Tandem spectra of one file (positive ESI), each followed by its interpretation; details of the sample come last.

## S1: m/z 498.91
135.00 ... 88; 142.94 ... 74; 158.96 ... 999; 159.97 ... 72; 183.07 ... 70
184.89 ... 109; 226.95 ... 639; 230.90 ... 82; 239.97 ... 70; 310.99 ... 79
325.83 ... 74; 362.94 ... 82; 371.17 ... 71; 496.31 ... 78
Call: Reads as inorganic or metal-containing ion. This scan alone may not settle the call. Confidence 0.78. Observed at 600 s.

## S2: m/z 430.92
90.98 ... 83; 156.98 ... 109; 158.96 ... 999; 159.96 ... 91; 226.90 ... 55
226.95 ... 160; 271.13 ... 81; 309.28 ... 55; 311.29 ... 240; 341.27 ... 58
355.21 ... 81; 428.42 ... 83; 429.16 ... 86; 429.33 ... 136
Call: Reads as inorganic or metal-containing ion. Confidence 0.80. Observed at 584 s.

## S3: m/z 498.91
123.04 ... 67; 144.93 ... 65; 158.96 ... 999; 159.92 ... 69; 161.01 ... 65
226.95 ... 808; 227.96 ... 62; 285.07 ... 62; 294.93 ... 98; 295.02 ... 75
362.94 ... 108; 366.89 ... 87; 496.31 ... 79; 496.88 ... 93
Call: Reads as inorganic or metal-containing ion. This scan alone may not settle the call. Confidence 0.78. Observed at 633 s.

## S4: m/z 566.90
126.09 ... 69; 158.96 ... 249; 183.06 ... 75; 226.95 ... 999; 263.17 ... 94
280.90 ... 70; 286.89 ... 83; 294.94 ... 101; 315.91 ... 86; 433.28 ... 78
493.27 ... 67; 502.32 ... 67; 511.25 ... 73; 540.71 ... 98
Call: Reads as inorganic or metal-containing ion. This scan alone may not settle the call. Confidence 0.55. Observed at 564 s.

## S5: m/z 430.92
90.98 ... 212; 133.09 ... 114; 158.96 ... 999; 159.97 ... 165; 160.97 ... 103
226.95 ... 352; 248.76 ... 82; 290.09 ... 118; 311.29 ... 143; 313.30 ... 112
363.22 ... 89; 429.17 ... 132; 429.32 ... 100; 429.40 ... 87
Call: Reads as inorganic or metal-containing ion. Confidence 0.80. Observed at 614 s.

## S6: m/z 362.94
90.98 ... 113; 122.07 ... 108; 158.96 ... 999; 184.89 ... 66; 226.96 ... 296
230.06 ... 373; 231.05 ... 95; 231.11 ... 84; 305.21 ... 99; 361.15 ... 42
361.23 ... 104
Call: Reads as inorganic or metal-containing ion. Confidence 0.80. Observed at 634 s.

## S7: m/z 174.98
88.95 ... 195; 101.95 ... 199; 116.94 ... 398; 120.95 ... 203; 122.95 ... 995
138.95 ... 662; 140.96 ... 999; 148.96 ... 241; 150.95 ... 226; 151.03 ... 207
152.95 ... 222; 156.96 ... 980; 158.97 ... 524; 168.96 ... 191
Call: Reads as inorganic or metal-containing ion. Confidence 0.80. Observed at 202 s.

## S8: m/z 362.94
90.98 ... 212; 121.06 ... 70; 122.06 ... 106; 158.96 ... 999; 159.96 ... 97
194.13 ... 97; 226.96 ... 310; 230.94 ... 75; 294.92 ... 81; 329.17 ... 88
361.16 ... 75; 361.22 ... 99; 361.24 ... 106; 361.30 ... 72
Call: Reads as inorganic or metal-containing ion. Confidence 0.80. Observed at 571 s.

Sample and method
Sample origin: Acropora yongei
Acquired on: maXis
Extract: 70% methanol
Method: C18 UPLC, positive ESI, maXis Q-TOF
Material: coral tissue extract
Title: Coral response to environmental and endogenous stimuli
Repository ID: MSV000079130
